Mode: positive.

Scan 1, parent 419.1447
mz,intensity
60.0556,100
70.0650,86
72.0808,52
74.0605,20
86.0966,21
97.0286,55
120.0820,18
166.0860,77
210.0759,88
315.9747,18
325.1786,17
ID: The ion at 210.0759 would be the monomer if this is a proton-bound dimer. By mass alone: 97.0286 C5H5O2+, 86.0966 C5H12N+, 72.0808 C4H10N+, 70.0650 C4H8N+. Commonly read as 86.0966 (leucine or isoleucine immonium), 70.0650 (proline immonium), though other structures fit. No formula scored well. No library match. The spectrum may be mixed. tR 6.3 min. Collision energy 50.

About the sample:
Organism or sample type: Escherichia coli
MS platform: Thermo Orbitrap Exploris 240
Sample: time: 4 h; material: culture supernatant; dose: 4x MIC; strain: clinical isolate
Data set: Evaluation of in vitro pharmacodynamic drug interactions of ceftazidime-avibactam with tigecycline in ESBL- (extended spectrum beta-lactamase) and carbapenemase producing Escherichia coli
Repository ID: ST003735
